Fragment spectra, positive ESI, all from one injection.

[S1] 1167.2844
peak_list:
- [147.0441, 7, "C9H7O2+"]
- [163.0389, 11, "C9H7O3+"]
- [271.0598, 100, "C15H11O5+"]
- [272.0634, 15]
- [273.0649, 2]
- [289.0700, 9, "C15H13O6+"]
- [475.1244, 2]
- [519.1133, 66, "C24H23O13+"]
- [520.1167, 16]
- [521.1199, 4]
- [919.2316, 8]
- [920.2346, 4]
- [1165.3057, 4]
- [1167.2848, 18, "C54H55O29+ precursor"]
Result: Best ion formula, uncertain: C54H55O29+. Confidence 0.63. RT 243 s.
Ranked candidates for C54H54O29 [M+H]+: O=C(O)CC(=O)OCC1OC(Oc2cc(=O)cc3oc(-c4ccc(O)cc4)c(OC4OC(COC(=O)C=Cc5ccc(O)c(O)c5)C(O)C(O)C4OC4OC(COC(=O)C=Cc5ccc(O)c(O)c5)C(O)C(O)C4O)cc2-3)C(O)C(O)C1O (10%); something else (90%)

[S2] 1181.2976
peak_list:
- [163.0390, 1]
- [271.0598, 100, "C15H11O5+"]
- [272.0632, 14]
- [273.0637, 2]
- [475.1235, 2]
- [519.1132, 57, "C24H23O13+"]
- [520.1169, 14]
- [521.1201, 3]
- [933.2470, 10]
- [934.2500, 4]
- [935.2549, 2]
- [1181.2987, 19, "C55H57O29+ precursor"]
Result: Likely formula C55H57O29 ([M]+, ion C55H57O29+). Class: Flavonoids. Confidence 0.88. RT 244 s.
Ranked candidates: COc1cc(C=CC(=O)OCC2OC(Oc3cc4c(OC5OC(COC(=O)CC(=O)O)C(O)C(O)C5O)cc(O)cc4[o+]c3-c3ccc(O)cc3)C(OC3OC(COC(=O)C=Cc4ccc(O)c(O)c4)C(O)C(O)C3O)C(O)C2O)ccc1O as [M]+ (30%); COc1cc(C=CC(=O)OC2C(OC3C(Oc4cc5c(OC6OC(COC(=O)CC(=O)O)C(O)C(O)C6O)cc(=O)cc-5oc4-c4ccc(O)cc4)OC(COC(=O)C=Cc4ccc(O)c(O)c4)C(O)C3O)OCC(O)C2O)cc(OC)c1O as [M+H]+ (13%); COc1cc(C=CC(=O)OCC2OC(OC3C(Oc4cc5c(OC6OC(COC(=O)CC(=O)O)C(O)C(O)C6O)cc(O)cc5[o+]c4-c4ccc(O)cc4)OC(COC(=O)C=Cc4ccc(O)c(O)c4)C(O)C3O)C(O)C(O)C2O)ccc1O as [M]+ (in silico) (4%); something else (53%)

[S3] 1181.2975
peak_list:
- [163.0392, 1]
- [177.0538, 1]
- [271.0596, 100, "C15H11O5+"]
- [272.0631, 14]
- [273.0654, 2]
- [287.0533, 1]
- [475.1243, 2]
- [519.1133, 59, "C24H23O13+"]
- [520.1166, 14]
- [521.1199, 3]
- [933.2458, 9]
- [934.2498, 4]
- [935.2538, 2]
- [1181.2986, 18, "C55H57O29+ precursor"]
Result: Likely formula C55H57O29 ([M]+, ion C55H57O29+). Class: Flavonoids. Confidence 0.88. RT 246 s.
Ranked candidates: COc1cc(C=CC(=O)OCC2OC(Oc3cc4c(OC5OC(COC(=O)CC(=O)O)C(O)C(O)C5O)cc(O)cc4[o+]c3-c3ccc(O)cc3)C(OC3OC(COC(=O)C=Cc4ccc(O)c(O)c4)C(O)C(O)C3O)C(O)C2O)ccc1O as [M]+ (30%); COc1cc(C=CC(=O)OC2C(OC3C(Oc4cc5c(OC6OC(COC(=O)CC(=O)O)C(O)C(O)C6O)cc(=O)cc-5oc4-c4ccc(O)cc4)OC(COC(=O)C=Cc4ccc(O)c(O)c4)C(O)C3O)OCC(O)C2O)cc(OC)c1O as [M+H]+ (13%); COc1cc(C=CC(=O)OCC2OC(OC3C(Oc4cc5c(OC6OC(COC(=O)CC(=O)O)C(O)C(O)C6O)cc(O)cc5[o+]c4-c4ccc(O)cc4)OC(COC(=O)C=Cc4ccc(O)c(O)c4)C(O)C3O)C(O)C(O)C2O)ccc1O as [M]+ (in silico) (4%); something else (53%)

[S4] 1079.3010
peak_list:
- [163.0380, 1]
- [177.0559, 1]
- [271.0600, 100, "C15H11O5+"]
- [272.0629, 16]
- [273.0666, 3]
- [433.1122, 20, "C21H21O10+"]
- [434.1160, 5]
- [917.2505, 14, "C46H45O20+"]
- [918.2539, 7]
- [919.2606, 3]
- [1079.3036, 8, "C52H55O25+ precursor"]
Result: Tentatively COc1cc(C=CC(=O)OCC2OC(OC3C(Oc4cc5c(OC6OC(CO)C(O)C(O)C6O)cc(=O)cc-5oc4-c4ccc(O)cc4)OC(COC(=O)C=Cc4ccc(O)cc4)C(O)C3O)C(O)C(O)C2O)ccc1O or a related isomer (C52H54O25, [M+H]+). Class: Flavonoids. Confidence 0.52. RT 248 s.

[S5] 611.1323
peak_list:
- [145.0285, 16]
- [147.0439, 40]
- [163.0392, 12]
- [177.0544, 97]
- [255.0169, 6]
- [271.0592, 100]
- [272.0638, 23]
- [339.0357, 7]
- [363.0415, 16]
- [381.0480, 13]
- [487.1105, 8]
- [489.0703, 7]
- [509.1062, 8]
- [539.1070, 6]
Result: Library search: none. Candidate ion formulas, none certain: C29H27N2O11S+ (97% of fragment height). RT 254 s.

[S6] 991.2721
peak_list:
- [139.0404, 4]
- [147.0435, 77, "C9H7O2+"]
- [148.0481, 9]
- [271.0609, 100, "C15H11O5+"]
- [272.0627, 13]
- [273.0759, 15, "C15H13O5+"]
- [291.0841, 9]
- [309.0982, 11, "C15H17O7+"]
- [519.1122, 64, "C24H23O13+"]
- [520.1160, 12]
- [741.1960, 11, "C25H41O25+"]
- [742.2145, 6]
- [989.2546, 25]
- [991.2599, 4]
Result: Likely formula C45H50O25 ([M+H]+, ion C45H51O25+). Confidence 0.78. RT 255 s.

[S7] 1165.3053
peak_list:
- [271.0599, 100, "C15H11O5+"]
- [272.0634, 15]
- [273.0657, 2]
- [475.1238, 2]
- [519.1135, 65, "C24H23O13+"]
- [520.1171, 16]
- [521.1185, 3]
- [917.2504, 10]
- [918.2527, 5]
- [919.2572, 2]
- [1165.3042, 22, "C55H57O28+ precursor"]
Result: Likely formula C55H57O28 ([M]+, ion C55H57O28+). Confidence 0.92. RT 256 s.
Ranked candidates: COc1cc(C=CC(=O)OCC2OC(Oc3cc4c(OC5OC(COC(=O)CC(=O)O)C(O)C(O)C5O)cc(O)cc4[o+]c3-c3ccc(O)cc3)C(OC3OC(COC(=O)C=Cc4ccc(O)cc4)C(O)C(O)C3O)C(O)C2O)ccc1O as [M]+ (16%); COc1cc(C=CC(=O)OCC2OC(Oc3cc4c(OC5OC(COC(=O)CC(=O)O)C(O)C(O)C5O)cc(=O)cc-4oc3-c3ccc(O)cc3)C(OC3OCC(O)C(O)C3OC(=O)C=Cc3ccc(O)c(OC)c3)C(O)C2O)ccc1O as [M+H]+ (6%); something else (78%)

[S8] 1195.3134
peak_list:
- [177.0555, 2]
- [271.0598, 100, "C15H11O5+"]
- [272.0632, 15]
- [273.0660, 2]
- [475.1248, 2]
- [519.1134, 72, "C24H23O13+"]
- [520.1168, 18]
- [521.1190, 4]
- [947.2595, 10, "C47H47O21+"]
- [948.2631, 5]
- [949.2683, 2]
- [1195.3141, 24, "C56H59O29+ precursor"]
Result: Ion formula C56H59O29+; adduct and structure open. Confidence 0.97. RT 256 s.
Ranked candidates for C56H58O29 [M+H]+: COc1cc(C=CC(=O)OCC2OC(OC3C(Oc4cc5c(OC6OC(COC(=O)CC(=O)O)C(O)C(O)C6O)cc(=O)cc-5oc4-c4ccc(O)cc4)OC(COC(=O)C=Cc4ccc(O)c(OC)c4)C(O)C3O)C(O)C(O)C2O)ccc1O (28%); COc1cc(C=CC(=O)OCC2OC(Oc3cc4c(OC5OC(COC(=O)CC(=O)O)C(O)C(O)C5O)cc(=O)cc-4oc3-c3ccc(O)cc3)C(OC3OCC(O)C(O)C3OC(=O)C=Cc3cc(OC)c(O)c(OC)c3)C(O)C2O)ccc1O (23%); something else (49%)

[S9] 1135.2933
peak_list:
- [147.0435, 1]
- [271.0598, 100, "C15H11O5+"]
- [272.0633, 16]
- [273.0659, 2]
- [475.1235, 2]
- [519.1135, 63, "C24H23O13+"]
- [520.1166, 15]
- [521.1195, 4]
- [887.2397, 9, "C45H43O19+"]
- [888.2437, 5]
- [889.2492, 1]
- [1135.2938, 20, "C54H55O27+ precursor"]
Result: Tentatively O=C(O)CC(=O)OCC1OC(Oc2cc(O)cc3[o+]c(-c4ccc(O)cc4)c(OC4OC(COC(=O)C=Cc5ccc(O)cc5)C(O)C(O)C4OC4OC(COC(=O)C=Cc5ccc(O)cc5)C(O)C(O)C4O)cc23)C(O)C(O)C1O or a related isomer (C54H55O27, [M]+). Class: Flavonoids. Confidence 0.55. RT 257 s.
Ranked candidates for C54H55O27 [M]+: O=C(O)CC(=O)OCC1OC(Oc2cc(O)cc3[o+]c(-c4ccc(O)cc4)c(OC4OC(COC(=O)C=Cc5ccc(O)cc5)C(O)C(O)C4OC4OC(COC(=O)C=Cc5ccc(O)cc5)C(O)C(O)C4O)cc23)C(O)C(O)C1O (55%); something else (45%)

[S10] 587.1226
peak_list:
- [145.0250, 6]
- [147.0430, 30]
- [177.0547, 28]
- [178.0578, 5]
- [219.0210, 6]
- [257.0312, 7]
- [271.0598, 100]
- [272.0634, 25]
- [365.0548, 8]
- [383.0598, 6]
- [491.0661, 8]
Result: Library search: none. Candidate ion formulas, none certain: C18H28N4O16P+ (100% of fragment height). RT 263 s.

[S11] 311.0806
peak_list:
- [92.0505, 17]
- [108.0443, 39, "C6H6NO+"]
- [110.0590, 4]
- [141.0527, 4]
- [154.0608, 12, "C6H8N3O2+ (*Nc1cc(OC)nc(OC)n1)"]
- [155.0678, 7]
- [156.0113, 37, "C6H6NO2S+ (*S(=O)(=O)c1ccc(N)cc1)"]
- [156.0766, 100, "C6H10N3O2+ (*Nc1cc(OC)nc(OC)n1)"]
- [157.0791, 6]
- [173.0571, 10]
- [218.0228, 7, "C6H8N3O4S+ (*S(=O)(=O)Nc1cc(OC)nc(OC)n1)"]
- [230.0797, 5]
- [245.1033, 10, "C12H13N4O2+ loss of H2O2S"]
- [311.0790, 16, "C12H15N4O4S+ precursor"]
Result: Likely Sulfadimethoxine, COc1cc(NS(=O)(=O)c2ccc(N)cc2)nc(OC)n1 (C12H14N4O4S, [M+H]+). Class: Benzene and substituted derivatives. Confidence 0.79. RT 264 s.
Ranked candidates for C12H14N4O4S [M+H]+: Sulfadimethoxine, COc1cc(NS(=O)(=O)c2ccc(N)cc2)nc(OC)n1 (79%); sulphamoprine, COc1cc(OC)nc(NS(=O)(=O)c2ccc(N)cc2)n1 (9%); Sulfadoxine, COc1ncnc(NS(=O)(=O)c2ccc(N)cc2)c1OC (5%); something else (7%)

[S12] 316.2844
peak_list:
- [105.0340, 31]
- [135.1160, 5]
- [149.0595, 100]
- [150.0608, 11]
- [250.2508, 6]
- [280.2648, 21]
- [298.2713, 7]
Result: Likely formula C18H37NO3 ([M+H]+, ion C18H38NO3+). RT 375 s.

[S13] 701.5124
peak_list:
- [95.0872, 8]
- [121.1013, 8, "C9H13+"]
- [183.0438, 9, "C12H7O2+"]
- [239.2388, 12]
- [263.2357, 12, "C18H31O+"]
- [313.2729, 17, "C19H37O3+"]
- [337.2673, 5]
- [573.4895, 47, "C37H65O4+"]
- [574.4937, 16]
- [575.4294, 5]
- [575.5059, 100, "C37H67O4+"]
- [576.5067, 32]
- [577.5143, 13]
- [644.0078, 4]
Result: Tentatively 1-palmitoyl-2-linoleoyl-glycero-3-phosphoethanol, CCCCCC=CCC=CCCCCCCCC(=O)OC(COC(=O)CCCCCCCCCCCCCCC)COP(=O)(O)OCC or a related isomer (C39H73O8P, [M+H]+). Class: Glycerophospholipids. Confidence 0.55. RT 437 s.
Ranked candidates for C39H73O8P [M+H]+: 1-palmitoyl-2-linoleoyl-glycero-3-phosphoethanol, CCCCCC=CCC=CCCCCCCCC(=O)OC(COC(=O)CCCCCCCCCCCCCCC)COP(=O)(O)OCC (55%); CCCCCC=CCC=CCCCCCCCC(=O)OCC(COP(=O)(O)OCC)OC(=O)CCCCCCCCCCCCCCC (13%); CCCCCC=CCC=CCCCCCCCC(=O)OC(COC(=O)C(C)CCCCCCCCCCCCC)COP(=O)(O)OCC (3%); something else (29%)

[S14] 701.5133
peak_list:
- [95.0857, 6, "C7H11+"]
- [109.1017, 7, "C8H13+"]
- [183.0421, 9, "C5H12O5P+"]
- [239.2142, 3]
- [239.2376, 6, "C16H31O+"]
- [263.2350, 7]
- [313.2739, 10, "C19H37O3+"]
- [314.2772, 3]
- [337.2733, 8, "C21H37O3+"]
- [573.4878, 26, "C37H65O4+"]
- [574.4924, 11]
- [575.5029, 100, "C37H67O4+"]
- [576.5059, 45]
- [577.5087, 9]
Result: Tentatively 1-palmitoyl-2-linoleoyl-glycero-3-phosphoethanol, CCCCCC=CCC=CCCCCCCCC(=O)OC(COC(=O)CCCCCCCCCCCCCCC)COP(=O)(O)OCC or a related isomer (C39H73O8P, [M+H]+). Class: Glycerophospholipids. Confidence 0.55. RT 456 s.
Ranked candidates for C39H73O8P [M+H]+: 1-palmitoyl-2-linoleoyl-glycero-3-phosphoethanol, CCCCCC=CCC=CCCCCCCCC(=O)OC(COC(=O)CCCCCCCCCCCCCCC)COP(=O)(O)OCC (55%); CCCCCC=CCC=CCCCCCCCC(=O)OCC(COP(=O)(O)OCC)OC(=O)CCCCCCCCCCCCCCC (13%); CCCCCC=CCC=CCCCCCCCC(=O)OC(COC(=O)C(C)CCCCCCCCCCCCC)COP(=O)(O)OCC (3%); something else (29%)

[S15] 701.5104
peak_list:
- [95.0865, 4]
- [121.1013, 4]
- [183.0413, 7, "C5H12O5P+"]
- [201.0511, 4, "C5H14O6P+"]
- [239.2355, 5, "C16H31O+"]
- [263.2365, 7, "C18H31O+"]
- [313.2761, 13]
- [314.2727, 4]
- [337.2735, 6, "C21H37O3+"]
- [573.4918, 22]
- [574.4924, 11]
- [575.5031, 100, "C37H67O4+"]
- [576.5068, 40]
- [577.5084, 8]
Result: Tentatively 1-palmitoyl-2-linoleoyl-glycero-3-phosphoethanol, CCCCCC=CCC=CCCCCCCCC(=O)OC(COC(=O)CCCCCCCCCCCCCCC)COP(=O)(O)OCC or a related isomer (C39H73O8P, [M+H]+). Class: Glycerophospholipids. Confidence 0.56. RT 469 s.
Ranked candidates for C39H73O8P [M+H]+: 1-palmitoyl-2-linoleoyl-glycero-3-phosphoethanol, CCCCCC=CCC=CCCCCCCCC(=O)OC(COC(=O)CCCCCCCCCCCCCCC)COP(=O)(O)OCC (56%); CCCCCC=CCC=CCCCCCCCC(=O)OCC(COP(=O)(O)OCC)OC(=O)CCCCCCCCCCCCCCC (13%); CCCCCC=CCC=CCCCCCCCC(=O)OC(COC(=O)C(C)CCCCCCCCCCCCC)COP(=O)(O)OCC (3%); something else (28%)

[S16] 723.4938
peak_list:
- [148.9976, 100, "C2H7NaO4P+"]
- [467.2498, 18]
- [573.4898, 11, "C37H65O4+"]
- [575.5001, 32]
- [576.5098, 20]
- [595.4709, 23]
- [596.4755, 21]
- [597.4880, 68]
- [598.4911, 25]
- [599.5026, 15, "C37H68NaO4+"]
- [600.5037, 9]
- [601.5200, 16]
- [721.4820, 22]
- [723.4944, 59, "C39H73NaO8P+ precursor"]
Result: Tentatively CCCCCC=CCC=CCCCCCCCC(=O)OCC(COP(=O)(O)OCC)OC(=O)CCCCCCCCCCCCCCC or a related isomer (C39H73O8P, [M+Na]+). Class: Glycerophospholipids. Confidence 0.52. RT 488 s.
Ranked candidates for C39H73O8P [M+Na]+: 1-palmitoyl-2-linoleoyl-glycero-3-phosphoethanol, CCCCCC=CCC=CCCCCCCCC(=O)OC(COC(=O)CCCCCCCCCCCCCCC)COP(=O)(O)OCC (30%); CCCCCC=CCC=CCCCCCCCC(=O)OCC(COP(=O)(O)OCC)OC(=O)CCCCCCCCCCCCCCC (20%); CCCCCC=CCC=CCCCCCCCC(=O)OC(COC(=O)C(C)CCCCCCCCCCCCC)COP(=O)(O)OCC (4%); something else (46%)

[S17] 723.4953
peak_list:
- [148.9970, 100, "C2H7NaO4P+"]
- [167.0067, 10]
- [443.2484, 8]
- [467.2558, 14]
- [575.5043, 32, "C37H67O4+"]
- [576.5071, 17]
- [595.4691, 30]
- [596.4709, 23]
- [597.4853, 65]
- [598.4883, 30]
- [599.4988, 28, "C37H68NaO4+"]
- [601.5210, 20]
- [721.4777, 19]
- [723.4931, 84, "C39H73NaO8P+ precursor"]
Result: Tentatively CCCCCC=CCC=CCCCCCCCC(=O)OCC(COP(=O)(O)OCC)OC(=O)CCCCCCCCCCCCCCC or a related isomer (C39H73O8P, [M+Na]+). Class: Glycerophospholipids. Confidence 0.52. RT 490 s.
Ranked candidates for C39H73O8P [M+Na]+: 1-palmitoyl-2-linoleoyl-glycero-3-phosphoethanol, CCCCCC=CCC=CCCCCCCCC(=O)OC(COC(=O)CCCCCCCCCCCCCCC)COP(=O)(O)OCC (30%); CCCCCC=CCC=CCCCCCCCC(=O)OCC(COP(=O)(O)OCC)OC(=O)CCCCCCCCCCCCCCC (20%); CCCCCC=CCC=CCCCCCCCC(=O)OC(COC(=O)C(C)CCCCCCCCCCCCC)COP(=O)(O)OCC (4%); something else (46%)

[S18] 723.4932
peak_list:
- [148.9968, 100, "C2H7NaO4P+"]
- [167.0073, 8, "C2H9NaO5P+"]
- [467.2537, 13, "C23H41NaO6P+"]
- [575.5020, 22]
- [576.5066, 11]
- [595.4731, 21]
- [596.4736, 10]
- [597.4847, 62]
- [598.4896, 28]
- [599.4991, 14, "C37H68NaO4+"]
- [601.5209, 15]
- [602.5251, 7]
- [721.4791, 19]
- [723.4959, 64, "C39H73NaO8P+ precursor"]
Result: Tentatively CCCCCC=CCC=CCCCCCCCC(=O)OCC(COP(=O)(O)OCC)OC(=O)CCCCCCCCCCCCCCC or a related isomer (C39H73O8P, [M+Na]+). Class: Glycerophospholipids. Confidence 0.53. RT 495 s.
Ranked candidates for C39H73O8P [M+Na]+: 1-palmitoyl-2-linoleoyl-glycero-3-phosphoethanol, CCCCCC=CCC=CCCCCCCCC(=O)OC(COC(=O)CCCCCCCCCCCCCCC)COP(=O)(O)OCC (30%); CCCCCC=CCC=CCCCCCCCC(=O)OCC(COP(=O)(O)OCC)OC(=O)CCCCCCCCCCCCCCC (20%); CCCCCC=CCC=CCCCCCCCC(=O)OC(COC(=O)C(C)CCCCCCCCCCCCC)COP(=O)(O)OCC (4%); something else (46%)

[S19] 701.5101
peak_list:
- [95.0869, 5]
- [109.1019, 3]
- [123.1160, 3]
- [155.0112, 3]
- [183.0425, 8, "C5H12O5P+"]
- [239.2366, 9, "C16H31O+"]
- [263.2369, 9, "C18H31O+"]
- [313.2737, 13, "C19H37O3+"]
- [337.2737, 5, "C21H37O3+"]
- [573.4878, 25, "C37H65O4+"]
- [574.4915, 10]
- [575.5035, 100, "C37H67O4+"]
- [576.5085, 47]
- [577.5086, 9]
Result: Tentatively 1-palmitoyl-2-linoleoyl-glycero-3-phosphoethanol, CCCCCC=CCC=CCCCCCCCC(=O)OC(COC(=O)CCCCCCCCCCCCCCC)COP(=O)(O)OCC or a related isomer (C39H73O8P, [M+H]+). Class: Glycerophospholipids. Confidence 0.56. RT 499 s.
Ranked candidates for C39H73O8P [M+H]+: 1-palmitoyl-2-linoleoyl-glycero-3-phosphoethanol, CCCCCC=CCC=CCCCCCCCC(=O)OC(COC(=O)CCCCCCCCCCCCCCC)COP(=O)(O)OCC (56%); CCCCCC=CCC=CCCCCCCCC(=O)OCC(COP(=O)(O)OCC)OC(=O)CCCCCCCCCCCCCCC (13%); CCCCCC=CCC=CCCCCCCCC(=O)OC(COC(=O)C(C)CCCCCCCCCCCCC)COP(=O)(O)OCC (3%); something else (28%)

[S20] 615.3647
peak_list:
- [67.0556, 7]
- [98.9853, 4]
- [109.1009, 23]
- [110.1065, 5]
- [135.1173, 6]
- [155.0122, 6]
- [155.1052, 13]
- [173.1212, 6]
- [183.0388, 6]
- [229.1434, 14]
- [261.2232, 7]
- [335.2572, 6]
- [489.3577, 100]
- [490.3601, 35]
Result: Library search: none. No formula scored well. By mass alone: 135.1173 C10H15+, 109.1009 C8H13+. RT 501 s.

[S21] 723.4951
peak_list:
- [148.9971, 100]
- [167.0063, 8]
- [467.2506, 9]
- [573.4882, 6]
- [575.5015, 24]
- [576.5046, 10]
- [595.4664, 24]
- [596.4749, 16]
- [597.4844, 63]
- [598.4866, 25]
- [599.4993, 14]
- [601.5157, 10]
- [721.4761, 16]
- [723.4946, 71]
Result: Ion formula C41H72O8P+; adduct and structure open. A better scan would help confirm this. RT 522 s.

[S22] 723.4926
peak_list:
- [148.9973, 100, "C2H7NaO4P+"]
- [167.0079, 8, "C2H9NaO5P+"]
- [467.2499, 7]
- [573.4879, 8]
- [575.5035, 27]
- [576.5054, 13]
- [595.4709, 27]
- [596.4747, 13]
- [597.4864, 59]
- [598.4893, 25]
- [599.5030, 15, "C37H68NaO4+"]
- [601.5197, 14]
- [721.4771, 19]
- [723.4929, 62, "C39H73NaO8P+ precursor"]
Result: Tentatively CCCCCC=CCC=CCCCCCCCC(=O)OCC(COP(=O)(O)OCC)OC(=O)CCCCCCCCCCCCCCC or a related isomer (C39H73O8P, [M+Na]+). Class: Glycerophospholipids. Confidence 0.53. RT 523 s.
Ranked candidates for C39H73O8P [M+Na]+: 1-palmitoyl-2-linoleoyl-glycero-3-phosphoethanol, CCCCCC=CCC=CCCCCCCCC(=O)OC(COC(=O)CCCCCCCCCCCCCCC)COP(=O)(O)OCC (30%); CCCCCC=CCC=CCCCCCCCC(=O)OCC(COP(=O)(O)OCC)OC(=O)CCCCCCCCCCCCCCC (20%); CCCCCC=CCC=CCCCCCCCC(=O)OC(COC(=O)C(C)CCCCCCCCCCCCC)COP(=O)(O)OCC (4%); something else (46%)

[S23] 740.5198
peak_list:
- [184.0736, 31, "C5H15NO4P+"]
- [306.2784, 100, "C20H36NO+"]
- [307.2825, 27]
- [337.2032, 6]
- [337.2752, 55, "C21H37O3+"]
- [338.2779, 22]
- [557.4538, 5, "C36H61O4+"]
- [573.4799, 5]
- [597.4910, 7]
- [599.5095, 14]
- [600.5113, 7, "C35H71NO4P+"]
- [601.5182, 5, "C39H69O4+"]
- [603.5343, 15, "C39H71O4+"]
- [737.4489, 5]
Result: Likely formula C41H74NO8P ([M+H]+, ion C41H75NO8P+). Class: Glycerophospholipids. Confidence 0.97. RT 527 s.
Ranked candidates for C41H74NO8P [M+H]+: LNAPE 18:2/N-18:2, CCCCCC=CCC=CCCCCCCCC(=O)NCCOP(=O)(O)OCC(O)COC(=O)CCCCCCCC=CCC=CCCCCC (30%); something else (70%)

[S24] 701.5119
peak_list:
- [95.0849, 4]
- [109.1016, 3]
- [123.1155, 3]
- [183.0416, 10, "C5H12O5P+"]
- [239.2359, 10, "C16H31O+"]
- [261.2216, 3]
- [263.2359, 7, "C18H31O+"]
- [313.2726, 10, "C19H37O3+"]
- [337.2744, 5, "C21H37O3+"]
- [573.4874, 24, "C37H65O4+"]
- [574.4915, 10]
- [575.5037, 100, "C37H67O4+"]
- [576.5064, 41]
- [577.5091, 8]
Result: Tentatively 1-palmitoyl-2-linoleoyl-glycero-3-phosphoethanol, CCCCCC=CCC=CCCCCCCCC(=O)OC(COC(=O)CCCCCCCCCCCCCCC)COP(=O)(O)OCC or a related isomer (C39H73O8P, [M+H]+). Class: Glycerophospholipids. Confidence 0.56. RT 530 s.
Ranked candidates for C39H73O8P [M+H]+: 1-palmitoyl-2-linoleoyl-glycero-3-phosphoethanol, CCCCCC=CCC=CCCCCCCCC(=O)OC(COC(=O)CCCCCCCCCCCCCCC)COP(=O)(O)OCC (56%); CCCCCC=CCC=CCCCCCCCC(=O)OCC(COP(=O)(O)OCC)OC(=O)CCCCCCCCCCCCCCC (13%); CCCCCC=CCC=CCCCCCCCC(=O)OC(COC(=O)C(C)CCCCCCCCCCCCC)COP(=O)(O)OCC (3%); something else (28%)

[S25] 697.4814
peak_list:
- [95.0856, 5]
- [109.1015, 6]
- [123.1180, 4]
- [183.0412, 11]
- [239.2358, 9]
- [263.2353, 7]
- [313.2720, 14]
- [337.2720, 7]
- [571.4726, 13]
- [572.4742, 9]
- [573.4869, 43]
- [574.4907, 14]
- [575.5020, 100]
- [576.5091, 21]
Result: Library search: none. No formula scored well. By mass alone: 109.1015 C8H13+, 95.0856 C7H11+. RT 531 s.

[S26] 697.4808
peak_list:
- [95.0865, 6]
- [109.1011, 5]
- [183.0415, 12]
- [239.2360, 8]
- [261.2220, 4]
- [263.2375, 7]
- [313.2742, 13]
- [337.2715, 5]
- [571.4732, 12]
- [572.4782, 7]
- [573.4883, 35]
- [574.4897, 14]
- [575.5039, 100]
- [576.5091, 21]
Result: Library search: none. Candidate ion formulas, none certain: C39H70O8P+ (92% of fragment height). Top candidate: [M+H]+ of C39H69O8P. Under C39H70O8P+: main product ions: 575.5039 C37H67O4+, 573.4883 C37H65O4+, 571.4732 C37H63O4+, 313.2742 C19H37O3+, 263.2375 C18H31O+, 261.2220 C18H29O+, 239.2360 C16H31O+, 183.0415 C5H12O5P+, 109.1011 C8H13+. RT 533 s.

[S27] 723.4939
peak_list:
- [148.9972, 100, "C2H7NaO4P+"]
- [263.2365, 7, "C18H31O+"]
- [443.2530, 7, "C21H41NaO6P+"]
- [467.2540, 9, "C23H41NaO6P+"]
- [575.5034, 30]
- [576.5073, 10]
- [595.4697, 23]
- [596.4748, 11]
- [597.4851, 98]
- [598.4874, 43]
- [599.4987, 15, "C37H68NaO4+"]
- [601.5186, 12, "C37H70NaO4+"]
- [721.4751, 16]
- [723.4932, 75, "C39H73NaO8P+ precursor"]
Result: Tentatively CCCCCC=CCC=CCCCCCCCC(=O)OCC(COP(=O)(O)OCC)OC(=O)CCCCCCCCCCCCCCC or a related isomer (C39H73O8P, [M+Na]+). Class: Glycerophospholipids. Confidence 0.53. RT 536 s.
Ranked candidates for C39H73O8P [M+Na]+: 1-palmitoyl-2-linoleoyl-glycero-3-phosphoethanol, CCCCCC=CCC=CCCCCCCCC(=O)OC(COC(=O)CCCCCCCCCCCCCCC)COP(=O)(O)OCC (30%); CCCCCC=CCC=CCCCCCCCC(=O)OCC(COP(=O)(O)OCC)OC(=O)CCCCCCCCCCCCCCC (20%); CCCCCC=CCC=CCCCCCCCC(=O)OC(COC(=O)C(C)CCCCCCCCCCCCC)COP(=O)(O)OCC (4%); something else (46%)

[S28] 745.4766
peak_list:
- [148.9968, 65, "C2H7NaO4P+"]
- [184.0729, 12, "C9H12O4+•"]
- [465.2339, 13]
- [467.2501, 10]
- [575.5009, 20]
- [597.4819, 17]
- [599.5036, 8]
- [601.5232, 9]
- [603.5359, 24, "C39H71O4+"]
- [619.4689, 44]
- [620.4717, 21]
- [621.4832, 15, "C39H66NaO4+"]
- [743.4560, 15]
- [745.4769, 100, "C41H71NaO8P+ precursor"]
Result: Likely formula C41H71O8P ([M+Na]+, ion C41H71NaO8P+). Class: Glycerophospholipids. Confidence 0.90. RT 545 s.
Ranked candidates for C41H71O8P [M+Na]+: CCC=CCC=CCC=CCCCCCCCC(=O)OC(COC(=O)CCCCCCCC=CCC=CCCCCC)COP(=O)(O)OCC (30%); something else (70%)

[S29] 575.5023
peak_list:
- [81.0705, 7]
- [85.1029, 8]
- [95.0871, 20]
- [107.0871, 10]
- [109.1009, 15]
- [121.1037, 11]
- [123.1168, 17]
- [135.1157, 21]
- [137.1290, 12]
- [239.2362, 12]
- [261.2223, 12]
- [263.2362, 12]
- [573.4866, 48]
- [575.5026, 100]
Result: Ion formula C37H67O4+; adduct and structure open. A better scan would help confirm this. RT 548 s.

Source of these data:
Source given for the study: food metagenome
Mass spectrometer: maXis
This injection: setting: food; food type: Radish_raw; method: C18 RP-UHPLC, positive mode, Bruker maXis Impact; material: radish root; extract: ethanol
Project: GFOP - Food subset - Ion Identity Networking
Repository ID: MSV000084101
